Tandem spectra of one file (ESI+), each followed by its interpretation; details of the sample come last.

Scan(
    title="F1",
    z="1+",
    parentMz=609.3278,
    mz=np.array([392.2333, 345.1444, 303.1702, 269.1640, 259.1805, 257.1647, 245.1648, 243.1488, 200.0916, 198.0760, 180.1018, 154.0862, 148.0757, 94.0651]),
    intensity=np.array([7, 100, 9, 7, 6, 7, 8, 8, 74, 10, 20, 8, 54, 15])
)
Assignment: Ion C33H45N4O7+, likely [M+H]+ of C33H44N4O7; structure open. Class: Tetrapyrroles and derivatives. This scan alone may not settle the call. RT 253 s.
Fragment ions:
94.0651 C6H8N+
148.0757 C9H10NO+
154.0862 C8H12NO2+
180.1018 C10H14NO2+
198.0760 C9H12NO4+
200.0916 C9H14NO4+
243.1488 C15H19N2O+
245.1648 C15H21N2O+
257.1647 C16H21N2O+
259.1805 C16H23N2O+
269.1640 C17H21N2O+
303.1702 C17H23N2O3+
345.1444 C18H21N2O5+
392.2333 C24H30N3O2+
Candidates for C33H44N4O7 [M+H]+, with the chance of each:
CCC1=C(C)C(Cc2[nH]c(Cc3[nH]c(CC4NC(=O)C(C)=C4CCO)c(C)c3CCC(=O)O)c(CCC(=O)O)c2C)NC1=O 0.22
CC=C1C(=O)NC(Cc2[nH]c(Cc3[nH]c(=CC4NC(=O)C(C)C4CC)c(=CO)c3CCC(=O)O)c(CCC(=O)O)c2C)C1C 0.03
CCC1C(=O)NC(Cc2[nH]c(Cc3[nH]c(C=C4NC(=O)C(C)C4CC)c(C)c3CCC(=O)O)c(CCC(=O)O)c2C)C1=CO 0.03
something else 0.72

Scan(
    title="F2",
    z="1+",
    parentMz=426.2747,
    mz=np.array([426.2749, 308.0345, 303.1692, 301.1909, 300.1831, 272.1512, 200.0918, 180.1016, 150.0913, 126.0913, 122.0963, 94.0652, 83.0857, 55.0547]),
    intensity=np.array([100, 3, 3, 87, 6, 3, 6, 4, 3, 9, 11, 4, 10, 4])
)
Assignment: Ion formula probably C25H36N3O3+. RT 252 s.
Fragment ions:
55.0547 C4H7+
83.0857 C6H11+
94.0652 C6H8N+
122.0963 C8H12N+
126.0913 C7H12NO+
180.1016 C10H14NO2+
301.1909 C18H25N2O2+
426.2749 C25H36N3O3+ (precursor)

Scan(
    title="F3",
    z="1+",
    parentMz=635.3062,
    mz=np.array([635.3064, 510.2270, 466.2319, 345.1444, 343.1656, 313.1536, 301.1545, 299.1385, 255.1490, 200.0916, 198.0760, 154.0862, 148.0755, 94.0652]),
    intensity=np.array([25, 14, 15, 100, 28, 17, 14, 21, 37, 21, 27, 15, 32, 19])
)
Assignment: Ion formula probably C34H43N4O8+. This spectrum alone may not be enough to confirm it. RT 254 s.
Fragment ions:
94.0652 C6H8N+
148.0755 C9H10NO+
154.0862 C8H12NO2+
198.0760 C9H12NO4+
200.0916 C9H14NO4+
255.1490 C16H19N2O+
299.1385 C17H19N2O3+
301.1545 C17H21N2O3+
343.1656 C19H23N2O4+
345.1444 C18H21N2O5+
466.2319 C23H34N2O8+•
510.2270 C32H32NO5+
635.3064 C34H43N4O8+ (precursor)

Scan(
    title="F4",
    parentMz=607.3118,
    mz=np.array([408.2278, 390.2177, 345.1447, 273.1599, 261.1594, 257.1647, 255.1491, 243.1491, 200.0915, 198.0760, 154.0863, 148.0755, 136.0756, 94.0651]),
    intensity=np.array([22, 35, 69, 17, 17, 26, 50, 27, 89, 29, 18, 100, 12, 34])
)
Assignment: [M+H]+ of C33H42N4O7; a weak lead is C=CC1=C(C)C(Cc2[nH]c(Cc3[nH]c(C=C4NC(=O)C(C)C4CC)c(C)c3CC(O)C(=O)O)c(CCC(=O)O)c2C)NC1=O or something close to it. RT 253 s.
Fragment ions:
94.0651 C6H8N+
136.0756 C8H10NO+
148.0755 C9H10NO+
154.0863 C8H12NO2+
198.0760 C9H12NO4+
200.0915 C9H14NO4+
243.1491 C15H19N2O+
255.1491 C16H19N2O+
257.1647 C16H21N2O+
261.1594 C15H21N2O2+
273.1599 C16H21N2O2+
345.1447 C18H21N2O5+
390.2177 C24H28N3O2+
408.2278 C24H30N3O3+

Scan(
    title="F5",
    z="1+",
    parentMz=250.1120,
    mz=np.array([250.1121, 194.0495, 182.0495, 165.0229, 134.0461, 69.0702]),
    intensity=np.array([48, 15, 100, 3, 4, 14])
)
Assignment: Tentatively N-(3-methylbut-2-enyl)-2-methylsulfanyl-7H-purin-6-amine, CSc1nc(NCC=C(C)C)c2[nH]cnc2n1 (C11H15N5S, [M+H]+). RT 255 s.
Fragment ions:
69.0702 C5H9+
134.0461 C5H4N5+
182.0495 C6H8N5S+ loss of C5H8
194.0495 C7H8N5S+ loss of C4H8
250.1121 C11H16N5S+ (precursor)
Candidates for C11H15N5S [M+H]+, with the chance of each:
N-(3-methylbut-2-enyl)-2-methylsulfanyl-7H-purin-6-amine, CSc1nc(NCC=C(C)C)c2[nH]cnc2n1 0.62
something else 0.38

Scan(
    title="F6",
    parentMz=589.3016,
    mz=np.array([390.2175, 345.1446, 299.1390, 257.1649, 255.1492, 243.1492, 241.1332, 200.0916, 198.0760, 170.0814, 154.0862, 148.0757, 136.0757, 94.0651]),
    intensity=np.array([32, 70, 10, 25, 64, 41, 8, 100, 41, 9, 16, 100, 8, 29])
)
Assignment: [M+H]+ of C33H40N4O6; a weak lead is C=CC1=C(C)C(=O)NC1Cc1[nH]c(Cc2[nH]c3c(c2C)C(=O)CC3=C2NC(C(=O)O)C(C)C2CCC(=O)O)c(CC)c1C or something close to it. Class: Tetrapyrroles and derivatives. RT 250 s.
Fragment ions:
94.0651 C6H8N+
136.0757 C8H10NO+
148.0757 C9H10NO+
154.0862 C8H12NO2+
170.0814 C8H12NO3+
198.0760 C9H12NO4+
200.0916 C9H14NO4+
241.1332 C15H17N2O+
243.1492 C15H19N2O+
255.1492 C16H19N2O+
257.1649 C16H21N2O+
299.1390 C17H19N2O3+
345.1446 C18H21N2O5+
390.2175 C24H28N3O2+
Candidates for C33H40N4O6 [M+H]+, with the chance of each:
C=CC1=C(C)C(=O)NC1Cc1[nH]c(Cc2[nH]c3c(c2C)C(=O)CC3=C2NC(C(=O)O)C(C)C2CCC(=O)O)c(CC)c1C 0.22
C=CC1=C(C)C(=O)NC1Cc1[nH]c(Cc2[nH]c3c(c2C)C(=O)CC3=C2NC(CC(=O)O)C(C)C2CC(=O)O)c(CC)c1C 0.04
something else 0.74

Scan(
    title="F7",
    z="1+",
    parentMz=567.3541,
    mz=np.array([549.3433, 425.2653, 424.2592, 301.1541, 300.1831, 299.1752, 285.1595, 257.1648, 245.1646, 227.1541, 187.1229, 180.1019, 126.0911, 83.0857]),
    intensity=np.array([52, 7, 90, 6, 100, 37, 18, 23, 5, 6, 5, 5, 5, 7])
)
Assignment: Ion C32H47N4O5+, likely [M+H]+ of C32H46N4O5; structure open. RT 253 s.
Fragment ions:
83.0857 C6H11+
126.0911 C7H12NO+
180.1019 C10H14NO2+
187.1229 C12H15N2+
227.1541 C15H19N2+
245.1646 C15H21N2O+
257.1648 C16H21N2O+
285.1595 C17H21N2O2+
299.1752 C18H23N2O2+
300.1831 C18H24N2O2+•
301.1541 C17H21N2O3+
424.2592 C25H34N3O3+
549.3433 C32H45N4O4+ loss of H2O

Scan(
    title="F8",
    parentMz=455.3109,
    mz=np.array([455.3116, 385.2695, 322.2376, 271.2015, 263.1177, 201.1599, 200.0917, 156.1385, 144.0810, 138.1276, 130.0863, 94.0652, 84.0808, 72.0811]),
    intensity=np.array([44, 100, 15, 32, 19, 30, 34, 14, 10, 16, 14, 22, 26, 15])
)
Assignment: Ion formula probably C24H43N2O6+. This ion alone may not settle the call. RT 251 s.
Fragment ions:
72.0811 C4H10N+
84.0808 C5H10N+
94.0652 C6H8N+
130.0863 C6H12NO2+
138.1276 C9H16N+
144.0810 C10H10N+
156.1385 C9H18NO+
200.0917 C9H14NO4+
201.1599 C10H21N2O2+
271.2015 C14H27N2O3+
322.2376 C19H32NO3+
385.2695 C20H37N2O5+ loss of C4H6O
455.3116 C24H43N2O6+ (precursor)

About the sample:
Source given for the study: environmental samples
Mass spectrometer: Q Exactive
Method: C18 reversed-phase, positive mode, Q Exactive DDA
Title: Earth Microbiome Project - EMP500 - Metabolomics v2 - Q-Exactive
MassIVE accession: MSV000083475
